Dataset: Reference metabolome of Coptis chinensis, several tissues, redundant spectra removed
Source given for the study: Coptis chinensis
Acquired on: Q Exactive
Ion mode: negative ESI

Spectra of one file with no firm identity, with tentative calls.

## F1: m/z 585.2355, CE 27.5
59.0138: 97 = C2H3O2-, 122.0373: 52, 149.0247: 41 = C8H5O3-, 150.0323: 603 = C8H6O3-•, 164.0483: 46, 165.0557: 999 = C9H9O3-, 180.0432: 75, 195.0663: 471 = C10H11O4-, 329.1020: 78 = C18H17O6-, 341.1036: 122 = C19H17O6-, 344.1260: 72, 356.1282: 46, 359.1501: 156 = C20H23O6-, 371.1510: 130 = C21H23O6-, 481.2820: 20, 585.2303: 178 = C31H37O11- (precursor)
Annotation: [M-H]- of C31H38O11; a weak lead is COc1cc(C(O)C(CO)Oc2c(OC)cc(C3Oc4c(OC)cc(CCCO)cc4C3CO)cc2OC)ccc1O or something close to it. Estimated probability 0.50.
Candidates for C31H38O11 [M-H]-, with the chance of each: COc1cc(C(O)C(CO)Oc2c(OC)cc(C3Oc4c(OC)cc(CCCO)cc4C3CO)cc2OC)ccc1O: 0.28; none of these: 0.72

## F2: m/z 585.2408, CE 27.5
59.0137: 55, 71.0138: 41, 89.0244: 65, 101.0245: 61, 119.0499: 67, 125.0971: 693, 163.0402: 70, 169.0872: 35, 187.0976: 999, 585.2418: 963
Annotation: Tentative formulas, best first: C24H41O16- 0.88. Under C24H41O16-: fragment formulas: 187.0976 C9H15O4-, 163.0402 C9H7O3-, 125.0971 C8H13O-, 119.0499 C8H7O-, 101.0245 C4H5O3-, 89.0244 C3H5O3-, 71.0138 C3H3O2-, 59.0137 C2H3O2-.

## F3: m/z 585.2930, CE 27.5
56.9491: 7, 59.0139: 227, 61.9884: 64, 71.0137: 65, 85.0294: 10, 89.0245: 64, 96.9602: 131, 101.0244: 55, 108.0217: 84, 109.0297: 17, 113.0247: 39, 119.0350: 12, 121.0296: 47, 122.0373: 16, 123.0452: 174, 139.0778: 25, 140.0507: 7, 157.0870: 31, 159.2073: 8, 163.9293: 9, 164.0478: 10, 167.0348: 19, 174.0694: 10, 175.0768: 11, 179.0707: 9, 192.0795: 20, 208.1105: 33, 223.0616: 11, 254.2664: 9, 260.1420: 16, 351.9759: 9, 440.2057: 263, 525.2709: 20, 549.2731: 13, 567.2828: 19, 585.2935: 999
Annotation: By mass alone: 157.0870 C8H13O3-, 123.0452 C7H7O2-, 113.0247 C5H5O3-, 109.0297 C6H5O2-, 101.0244 C4H5O3-, 89.0245 C3H5O3-, 71.0137 C3H3O2-, 59.0139 C2H3O2-. Possible markers: 89.0245 (lactate). Tentative formulas, best first: C30H41N4O8- 0.22.

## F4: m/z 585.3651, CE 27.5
59.0138: 512 = C2H3O2-, 71.0139: 27, 263.1137: 28, 279.2332: 999 = C18H31O2-
Annotation: Ion formula probably C31H53O10-. Estimated probability 0.83.

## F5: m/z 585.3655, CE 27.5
59.0138: 639 = C2H3O2-, 263.1137: 21, 279.2332: 999 = C18H31O2-
Annotation: Ion formula probably C31H53O10-. Estimated probability 0.83.

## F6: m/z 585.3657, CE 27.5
59.0138: 240 = C2H3O2-, 279.2332: 999 = C18H31O2-
Annotation: Ion formula probably C31H53O10-. Estimated probability 0.83.

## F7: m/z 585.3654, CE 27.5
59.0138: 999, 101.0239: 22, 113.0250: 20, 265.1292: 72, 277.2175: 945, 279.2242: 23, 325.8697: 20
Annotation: By mass alone: 59.0138 C2H3O2-. Tentative formulas, best first: C30H54N2O7P- 0.17.

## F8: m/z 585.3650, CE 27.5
59.0138: 999 = C2H3O2-, 71.0136: 20, 277.2176: 568 = C18H29O2-, 279.2329: 658 = C18H31O2-
Annotation: Ion formula probably C31H53O10-. Estimated probability 0.83.

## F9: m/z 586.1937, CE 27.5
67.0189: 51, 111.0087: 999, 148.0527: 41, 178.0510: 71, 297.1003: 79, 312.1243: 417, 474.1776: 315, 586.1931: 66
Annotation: Tentative formulas, best first: C29H32NO12- 0.76. If right, neutral C29H33NO12, [M-H]-. Under C29H32NO12-: peaks explained: 474.1776 C24H28NO9-, 312.1243 C18H18NO4-, 178.0510 C9H8NO3-, 111.0087 C5H3O3-, 67.0189 C4H3O-.

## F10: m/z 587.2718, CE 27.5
59.0138: 21, 99.0088: 178 = C4H3O3-, 125.0971: 40 = C8H13O-, 163.1130: 18, 181.1237: 144 = C11H17O2-, 199.1342: 120 = C11H19O3-, 207.1029: 302 = C12H15O3-, 225.1134: 895 = C12H17O4-, 243.1237: 521 = C12H19O5-, 587.2717: 999 = C28H43O13- (precursor)
Annotation: Ion formula probably C28H43O13-. Estimated probability 0.58.

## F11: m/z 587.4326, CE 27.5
59.0138: 451 = C2H3O2-, 121.1020: 50 = C9H13-, 171.1027: 125 = C9H15O3-, 183.1032: 58 = C10H15O3-, 183.1387: 158 = C11H19O2-, 195.1387: 90 = C12H19O2-, 223.1345: 24, 223.1707: 89 = C14H23O2-, 235.1710: 115 = C15H23O2-, 253.2166: 20, 254.2199: 17, 255.2332: 17, 266.2324: 15, 275.2020: 256 = C18H27O2-, 277.2164: 28, 281.2487: 737 = C18H33O2-, 291.1968: 26, 293.2126: 710 = C18H29O3-, 295.2274: 52 = C18H31O3-, 311.2233: 95 = C18H31O4-, 587.4333: 999 = C36H59O6- (precursor)
Annotation: Ion formula probably C36H59O6-. Estimated probability 0.83.

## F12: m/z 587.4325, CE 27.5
125.0969: 25, 185.1181: 103 = C10H17O3-, 293.2126: 999 = C18H29O3-
Annotation: Ion formula probably C36H59O6-. Estimated probability 0.79.

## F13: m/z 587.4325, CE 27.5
125.0967: 21, 185.1179: 76 = C10H17O3-, 293.2127: 999 = C18H29O3-
Annotation: Ion formula probably C36H59O6-. Estimated probability 0.79.

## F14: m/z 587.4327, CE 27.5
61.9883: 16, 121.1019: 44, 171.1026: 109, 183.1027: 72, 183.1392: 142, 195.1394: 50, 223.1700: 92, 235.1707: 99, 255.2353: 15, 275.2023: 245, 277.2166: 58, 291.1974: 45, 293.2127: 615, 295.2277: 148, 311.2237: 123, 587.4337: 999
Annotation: Possibly a dimer of the ion at 293.2127. Tentative formulas, best first: C36H59O6- 0.76. If right, neutral C36H60O6, [M-H]-. Under C36H59O6-: assigned ions: 311.2237 C18H31O4-, 295.2277 C18H31O3-, 293.2127 C18H29O3-, 291.1974 C18H27O3-, 277.2166 C18H29O2-, 275.2023 C18H27O2-, 235.1707 C15H23O2-, 223.1700 C14H23O2-, 195.1394 C12H19O2-, 183.1392 C11H19O2-, 183.1027 C10H15O3-, 171.1026 C9H15O3-, 121.1019 C9H13-.

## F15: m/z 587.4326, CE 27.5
59.0138: 34, 171.1035: 24, 183.1388: 64 = C11H19O2-, 195.1387: 89 = C12H19O2-, 197.1189: 61 = C11H17O3-, 207.1397: 29, 207.1758: 22, 209.1552: 146 = C13H21O2-, 211.1348: 54 = C12H19O3-, 223.1706: 144 = C14H23O2-, 225.1497: 257 = C13H21O3-, 233.1548: 81 = C15H21O2-, 251.1654: 217 = C15H23O3-, 277.2177: 847 = C18H29O2-, 291.1979: 104 = C18H27O3-, 309.2076: 999 = C18H29O4-, 327.2177: 25, 587.4324: 683 = C36H59O6- (precursor)
Annotation: Ion formula probably C36H59O6-. Estimated probability 0.51.

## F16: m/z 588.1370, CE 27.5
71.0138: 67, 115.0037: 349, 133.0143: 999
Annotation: Tentative formulas, best first: C27H26NO14- 0.67. If right, neutral C27H27NO14, [M-H]-. Under C27H26NO14-: assigned ions: 133.0143 C4H5O5-, 115.0037 C4H3O4-, 71.0138 C3H3O2-.
